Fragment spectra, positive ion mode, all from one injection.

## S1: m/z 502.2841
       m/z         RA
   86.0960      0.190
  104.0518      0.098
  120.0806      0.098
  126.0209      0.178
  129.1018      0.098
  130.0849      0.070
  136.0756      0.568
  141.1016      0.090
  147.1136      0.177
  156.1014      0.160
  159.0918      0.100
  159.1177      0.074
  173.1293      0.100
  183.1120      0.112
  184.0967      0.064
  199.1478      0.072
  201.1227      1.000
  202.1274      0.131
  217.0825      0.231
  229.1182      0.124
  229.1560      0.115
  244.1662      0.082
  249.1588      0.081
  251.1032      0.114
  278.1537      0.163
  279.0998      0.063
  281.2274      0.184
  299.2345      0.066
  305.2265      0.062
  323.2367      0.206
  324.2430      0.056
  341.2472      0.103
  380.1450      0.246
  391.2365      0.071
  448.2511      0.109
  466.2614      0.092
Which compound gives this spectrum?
Best ion formula, uncertain: C25H44NO7S+. This scan alone may not settle the call. Some main peaks are unassigned, so the spectrum may be mixed. Observed at 3.6 min.

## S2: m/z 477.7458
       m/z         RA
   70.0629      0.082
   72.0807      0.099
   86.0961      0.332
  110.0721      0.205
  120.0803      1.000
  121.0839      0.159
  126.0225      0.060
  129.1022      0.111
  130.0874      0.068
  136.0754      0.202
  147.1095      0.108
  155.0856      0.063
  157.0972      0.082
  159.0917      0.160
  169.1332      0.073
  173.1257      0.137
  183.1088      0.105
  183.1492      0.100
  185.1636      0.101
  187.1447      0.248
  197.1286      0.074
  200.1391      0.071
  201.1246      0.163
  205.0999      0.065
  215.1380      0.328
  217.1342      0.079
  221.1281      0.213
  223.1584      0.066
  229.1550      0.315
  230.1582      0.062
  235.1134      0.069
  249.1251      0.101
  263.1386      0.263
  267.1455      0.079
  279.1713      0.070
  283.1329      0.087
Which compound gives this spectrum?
Fragments with one fitting formula: 169.1332 C9H17N2O+, 159.0917 C10H11N2+, 157.0972 C7H13N2O2+, 155.0856 C12H11+, 136.0754 C8H10NO+, 86.0961 C5H12N+, 72.0807 C4H10N+. Observed at 3.6 min.

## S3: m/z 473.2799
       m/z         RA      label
   70.0651      0.107   C4H8N+
   72.0807      0.064  C4H10N+
   86.0968      0.129  C5H12N+
  112.0860      0.047 C5H10N3+
  116.0705      0.043 C5H10NO2+
  120.0804      1.000
  121.0833      0.089
  143.1173      0.601 C7H15N2O+
  144.1202      0.061
  151.0751      0.051 C9H11O2+
  157.0968      0.193 C7H13N2O2+
  158.0923      0.117 C6H12N3O2+
  167.0813      0.121 C8H11N2O2+
  171.1120      0.225 C8H15N2O2+
  172.1126      0.093
  173.1284      0.169 C8H17N2O2+
  175.1184      0.199 C6H15N4O2+
  185.0924      0.388 C8H13N2O3+
  201.1231      0.156 C9H17N2O3+
  215.1144      0.174
  217.1357      0.118 C10H21N2OS+
  229.1540      0.279 C11H21N2O3+
  230.1576      0.044
  232.1404      0.101
  245.1296      0.068
  270.1830      0.045
  280.1663      0.116 C16H24O4+•
  298.1758      0.162 C14H24N3O4+
  314.1523      0.039
  314.1819      0.127 C15H26N2O5+•
  314.6932      0.275
  315.1922      0.115
  331.2100      0.155
  332.1595      0.054
  388.2261      0.041 C18H34N3O4S+ (C4H7NO lost)
  444.2934      0.162
Annotation?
C22H41N4O5S+; most likely C22H40N4O5S as [M+H]+. No structure assigned. This scan alone may not settle the call. Observed at 3.6 min.

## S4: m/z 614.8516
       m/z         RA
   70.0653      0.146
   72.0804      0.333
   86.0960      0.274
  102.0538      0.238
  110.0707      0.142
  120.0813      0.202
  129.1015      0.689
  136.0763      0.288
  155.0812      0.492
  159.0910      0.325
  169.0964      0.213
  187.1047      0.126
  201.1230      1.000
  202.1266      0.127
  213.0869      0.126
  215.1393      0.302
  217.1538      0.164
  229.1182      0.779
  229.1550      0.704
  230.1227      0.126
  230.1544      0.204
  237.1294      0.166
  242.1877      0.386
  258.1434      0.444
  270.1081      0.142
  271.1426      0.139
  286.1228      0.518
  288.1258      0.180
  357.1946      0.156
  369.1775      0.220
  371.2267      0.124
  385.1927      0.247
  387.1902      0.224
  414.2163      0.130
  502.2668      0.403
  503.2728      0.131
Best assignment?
Fragments with one fitting formula: 159.0910 C10H11N2+, 155.0812 C7H11N2O2+, 110.0707 C5H8N3+, 86.0960 C5H12N+, 72.0804 C4H10N+, 70.0653 C4H8N+. Observed at 3.6 min.

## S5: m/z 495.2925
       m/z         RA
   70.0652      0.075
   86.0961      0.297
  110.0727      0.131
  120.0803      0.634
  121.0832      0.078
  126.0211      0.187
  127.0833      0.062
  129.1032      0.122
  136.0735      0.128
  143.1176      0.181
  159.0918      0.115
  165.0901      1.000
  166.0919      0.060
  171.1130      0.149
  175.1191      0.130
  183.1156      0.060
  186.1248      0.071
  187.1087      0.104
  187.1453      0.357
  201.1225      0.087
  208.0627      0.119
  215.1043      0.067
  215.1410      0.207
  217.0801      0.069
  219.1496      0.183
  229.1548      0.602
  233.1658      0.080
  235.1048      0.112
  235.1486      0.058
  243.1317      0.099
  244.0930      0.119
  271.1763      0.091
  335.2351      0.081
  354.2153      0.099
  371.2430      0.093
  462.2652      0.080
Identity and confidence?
Fragments with one fitting formula: 171.1130 C8H15N2O2+, 159.0918 C10H11N2+, 143.1176 C7H15N2O+, 86.0961 C5H12N+, 70.0652 C4H8N+. Observed at 3.7 min.

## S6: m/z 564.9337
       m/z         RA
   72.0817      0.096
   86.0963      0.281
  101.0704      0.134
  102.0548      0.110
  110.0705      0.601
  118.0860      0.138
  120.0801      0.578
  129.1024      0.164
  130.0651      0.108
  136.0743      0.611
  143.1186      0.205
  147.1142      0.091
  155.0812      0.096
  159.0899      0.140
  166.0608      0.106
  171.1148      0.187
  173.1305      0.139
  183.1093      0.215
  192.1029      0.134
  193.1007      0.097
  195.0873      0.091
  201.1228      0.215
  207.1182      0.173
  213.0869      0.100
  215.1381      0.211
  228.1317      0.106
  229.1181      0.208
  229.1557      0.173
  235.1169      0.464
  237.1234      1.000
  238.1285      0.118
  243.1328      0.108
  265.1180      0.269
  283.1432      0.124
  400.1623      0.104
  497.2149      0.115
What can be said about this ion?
Fragments with one fitting formula: 155.0812 C7H11N2O2+, 130.0651 C9H8N+, 118.0860 C5H12NO2+, 110.0705 C5H8N3+, 102.0548 C4H8NO2+, 101.0704 C4H9N2O+, 86.0963 C5H12N+. Observed at 3.6 min.

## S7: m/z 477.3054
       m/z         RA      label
   70.0654      0.134   C4H8N+
   84.0806      0.087  C5H10N+
   86.0963      0.842  C5H12N+
   87.0998      0.106
  102.0541      0.104 C4H8NO2+
  107.0487      0.104   C7H7O+
  110.0705      0.174  C5H8N3+
  120.0803      0.501
  127.0855      0.104 C6H11N2O+
  129.1015      0.169
  147.1120      0.187 C6H15N2O2+
  155.0816      0.556 C7H11N2O2+
  159.0887      0.125 C8H12N2Na+
  169.1330      0.086 C9H17N2O+
  173.1281      0.131 C8H17N2O2+
  185.1649      0.131 C10H21N2O+
  199.1805      1.000 C11H23N2O+
  200.1852      0.131
  201.1205      0.115 C7H18N2NaO3+
  215.1407      0.398 C13H20NaO+
  217.1362      0.177
  218.1493      0.196 C9H20N3O3+
  221.1278      0.246 C12H17N2O2+
  227.1756      0.330 C12H23N2O2+
  233.1650      0.112 C14H21N2O+
  249.1268      0.148 C18H17O+
  256.1308      0.181 C14H19NNaO2+
  263.1394      0.293 C14H19N2O3+
  284.1237      0.883 C12H18N3O5+
  285.1251      0.135
  300.1553      0.128
  331.2334      0.104 C15H31N4O4+
  369.2155      0.206
  397.2095      0.293
  398.2104      0.094
  468.2477      0.100
What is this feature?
C23H42N4NaO5+; most likely C23H42N4O5 as [M+Na]+. No structure assigned. Another ion of the same compound would help confirm this. Observed at 3.7 min.

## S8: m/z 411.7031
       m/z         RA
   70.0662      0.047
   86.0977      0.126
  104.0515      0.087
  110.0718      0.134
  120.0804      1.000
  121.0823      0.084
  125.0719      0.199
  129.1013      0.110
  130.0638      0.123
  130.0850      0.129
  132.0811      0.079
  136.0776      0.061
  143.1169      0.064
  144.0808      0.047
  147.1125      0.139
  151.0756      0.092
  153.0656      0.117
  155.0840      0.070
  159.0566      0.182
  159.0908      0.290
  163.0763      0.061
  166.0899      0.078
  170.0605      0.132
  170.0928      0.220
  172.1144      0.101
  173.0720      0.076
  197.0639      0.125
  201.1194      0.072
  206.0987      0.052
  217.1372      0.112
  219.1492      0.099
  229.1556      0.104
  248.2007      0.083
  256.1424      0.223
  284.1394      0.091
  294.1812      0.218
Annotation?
Fragments with one fitting formula: 159.0908 C10H11N2+, 153.0656 C7H9N2O2+, 151.0756 C9H11O2+, 147.1125 C6H15N2O2+, 132.0811 C9H10N+. Observed at 3.7 min.

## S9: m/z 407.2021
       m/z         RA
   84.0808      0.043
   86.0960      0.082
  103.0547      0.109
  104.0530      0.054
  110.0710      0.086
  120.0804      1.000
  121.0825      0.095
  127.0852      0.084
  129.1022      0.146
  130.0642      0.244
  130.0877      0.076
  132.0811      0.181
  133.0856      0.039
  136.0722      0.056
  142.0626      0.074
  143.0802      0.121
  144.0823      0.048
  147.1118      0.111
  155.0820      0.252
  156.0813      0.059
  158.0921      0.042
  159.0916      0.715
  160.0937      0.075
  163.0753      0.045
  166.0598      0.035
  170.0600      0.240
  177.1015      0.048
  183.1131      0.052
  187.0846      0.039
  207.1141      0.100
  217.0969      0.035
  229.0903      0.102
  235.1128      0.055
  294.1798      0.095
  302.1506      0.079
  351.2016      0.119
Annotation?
Fragments with one fitting formula: 159.0916 C10H11N2+, 132.0811 C9H10N+, 110.0710 C5H8N3+, 86.0960 C5H12N+. Observed at 3.6 min.

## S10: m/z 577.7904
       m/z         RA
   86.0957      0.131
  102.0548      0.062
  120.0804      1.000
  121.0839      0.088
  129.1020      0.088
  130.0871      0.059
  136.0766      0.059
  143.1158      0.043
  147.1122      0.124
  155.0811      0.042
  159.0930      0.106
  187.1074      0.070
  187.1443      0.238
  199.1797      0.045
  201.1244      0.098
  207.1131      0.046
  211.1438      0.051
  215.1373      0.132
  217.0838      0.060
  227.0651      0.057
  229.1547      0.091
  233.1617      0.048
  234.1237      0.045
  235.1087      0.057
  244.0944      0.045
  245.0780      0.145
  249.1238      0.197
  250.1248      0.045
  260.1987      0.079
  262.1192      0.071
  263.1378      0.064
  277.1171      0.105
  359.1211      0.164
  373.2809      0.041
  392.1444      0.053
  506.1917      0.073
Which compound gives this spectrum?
Fragments with one fitting formula: 147.1122 C6H15N2O2+, 102.0548 C4H8NO2+, 86.0957 C5H12N+. Observed at 3.6 min.

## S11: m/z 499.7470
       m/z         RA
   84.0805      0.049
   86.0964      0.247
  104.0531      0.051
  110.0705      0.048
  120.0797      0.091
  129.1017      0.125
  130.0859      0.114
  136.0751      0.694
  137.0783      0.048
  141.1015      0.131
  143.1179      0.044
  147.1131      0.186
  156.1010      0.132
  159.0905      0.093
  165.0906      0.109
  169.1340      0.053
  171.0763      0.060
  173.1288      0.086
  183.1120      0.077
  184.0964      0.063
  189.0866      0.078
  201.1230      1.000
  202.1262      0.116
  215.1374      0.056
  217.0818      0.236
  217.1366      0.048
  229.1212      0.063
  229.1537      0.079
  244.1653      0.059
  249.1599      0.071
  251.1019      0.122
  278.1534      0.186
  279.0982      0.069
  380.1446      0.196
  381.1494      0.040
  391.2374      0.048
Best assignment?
Fragments with one fitting formula: 171.0763 C7H11N2O3+, 147.1131 C6H15N2O2+, 136.0751 C8H10NO+, 130.0859 C6H12NO2+, 86.0964 C5H12N+. Observed at 3.7 min.

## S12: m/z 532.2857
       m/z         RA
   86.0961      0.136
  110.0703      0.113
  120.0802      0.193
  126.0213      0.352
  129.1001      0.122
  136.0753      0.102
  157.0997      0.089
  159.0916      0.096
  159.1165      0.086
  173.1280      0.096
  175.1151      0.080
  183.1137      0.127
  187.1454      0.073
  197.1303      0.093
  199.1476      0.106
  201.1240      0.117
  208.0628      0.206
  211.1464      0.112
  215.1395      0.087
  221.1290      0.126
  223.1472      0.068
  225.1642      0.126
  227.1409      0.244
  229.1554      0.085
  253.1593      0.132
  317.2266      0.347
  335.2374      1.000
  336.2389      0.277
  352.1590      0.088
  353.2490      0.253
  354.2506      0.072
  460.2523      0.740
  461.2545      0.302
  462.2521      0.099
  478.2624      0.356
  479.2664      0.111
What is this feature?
Fragments with one fitting formula: 173.1280 C8H17N2O2+, 159.1165 C12H15+, 159.0916 C10H11N2+, 136.0753 C8H10NO+, 86.0961 C5H12N+. Observed at 3.6 min.

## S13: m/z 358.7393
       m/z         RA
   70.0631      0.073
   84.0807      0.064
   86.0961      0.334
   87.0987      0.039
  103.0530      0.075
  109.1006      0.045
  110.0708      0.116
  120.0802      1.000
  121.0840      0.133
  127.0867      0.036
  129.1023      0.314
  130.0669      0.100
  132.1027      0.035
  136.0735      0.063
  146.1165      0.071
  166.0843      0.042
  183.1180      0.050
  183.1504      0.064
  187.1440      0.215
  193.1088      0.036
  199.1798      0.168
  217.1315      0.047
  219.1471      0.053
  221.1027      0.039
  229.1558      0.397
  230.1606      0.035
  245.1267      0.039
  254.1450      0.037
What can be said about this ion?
Fragments with one fitting formula: 110.0708 C5H8N3+, 86.0961 C5H12N+, 84.0807 C5H10N+. Observed at 3.7 min.

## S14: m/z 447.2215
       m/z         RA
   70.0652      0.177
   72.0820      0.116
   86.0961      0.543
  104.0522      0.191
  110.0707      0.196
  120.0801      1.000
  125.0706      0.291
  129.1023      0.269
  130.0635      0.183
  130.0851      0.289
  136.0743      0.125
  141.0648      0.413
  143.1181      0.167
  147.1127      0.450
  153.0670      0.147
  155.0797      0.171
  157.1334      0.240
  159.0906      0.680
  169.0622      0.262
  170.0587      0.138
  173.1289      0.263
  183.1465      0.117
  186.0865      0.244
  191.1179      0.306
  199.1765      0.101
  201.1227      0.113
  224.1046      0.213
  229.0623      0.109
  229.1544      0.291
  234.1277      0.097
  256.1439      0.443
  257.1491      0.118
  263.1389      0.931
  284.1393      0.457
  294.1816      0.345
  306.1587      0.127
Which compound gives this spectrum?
Fragments with one fitting formula: 157.1334 C8H17N2O+, 147.1127 C6H15N2O2+, 143.1181 C7H15N2O+, 125.0706 C6H9N2O+, 110.0707 C5H8N3+, 86.0961 C5H12N+, 70.0652 C4H8N+. Observed at 3.6 min.

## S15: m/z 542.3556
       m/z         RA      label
   70.0650      0.075   C4H8N+
   86.0962      0.125  C5H12N+
  110.0698      0.020
  120.0806      0.115
  129.1022      0.021
  130.0628      0.024
  136.0736      0.064
  143.1168      0.036
  155.0810      0.022
  159.0907      0.058 C10H11N2+
  169.1309      0.021
  171.1135      0.034
  173.1282      0.039
  183.1484      0.066 C10H19N2O+
  187.1442      0.233 C9H19N2O2+
  188.1464      0.027
  197.1283      0.210 C10H17N2O2+
  198.1309      0.031
  199.1811      0.039
  201.1227      0.025
  211.1436      0.032
  215.1388      1.000 C10H19N2O3+
  216.1428      0.119
  229.1201      0.027
  229.1549      0.405 C11H21N2O3+
  230.1590      0.068
  233.1646      0.023
  243.1370      0.020
  244.0917      0.021
  300.1546      0.036
  310.2143      0.047
  320.1589      0.035
  328.2244      0.052
What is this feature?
C26H48N5O7+; most likely C26H47N5O7 as [M+H]+. No structure assigned. Observed at 3.7 min.

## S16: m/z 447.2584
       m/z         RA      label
   70.0651      0.184   C4H8N+
   84.0805      0.104  C5H10N+
   86.0973      0.471
   87.0992      0.083
  110.0714      0.200  C5H8N3+
  120.0808      0.540
  126.0523      0.084
  129.1033      0.219
  130.0644      0.268   C9H8N+
  132.0818      0.315
  132.1028      0.105
  136.0741      0.245 C6H8N4+•
  141.1033      0.131
  143.1163      0.120
  147.1125      0.089 C6H15N2O2+
  151.0748      1.000 C9H11O2+
  152.0793      0.133
  157.1337      0.108 C8H17N2O+
  159.0924      0.710
  170.0601      0.318 C11H8NO+
  173.1291      0.350 C8H17N2O2+
  185.1633      0.155
  186.1221      0.094
  187.0909      0.138
  201.1248      0.137 C12H15N3+•
  213.0867      0.081 C9H13N2O4+
  214.1650      0.093
  216.1021      0.237 C13H14NO2+
  229.1560      0.087
  243.1168      0.092  C19H15+
  247.1323      0.202 C15H19O3+
  263.1397      0.348
  266.1263      0.102 C13H18N2O4+•
  271.1057      0.127
  286.1118      0.090
  319.1062      0.081
Annotation?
Best ion formula, uncertain: C23H35N4O5+. This scan alone may not settle the call. Observed at 3.7 min.
Candidates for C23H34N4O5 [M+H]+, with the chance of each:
- CC(C)CC(NC(=O)C(C)N)C(=O)N1CCCC1C(=O)NC(Cc1ccccc1)C(=O)O (7%)
- CCC(C)C(NC(=O)C(C)N)C(=O)N1CCCC1C(=O)NC(Cc1ccccc1)C(=O)O (in silico) (3%)
- not listed (90%)

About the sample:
Organism or sample type: Mus musculus
Mass spectrometer: impact
This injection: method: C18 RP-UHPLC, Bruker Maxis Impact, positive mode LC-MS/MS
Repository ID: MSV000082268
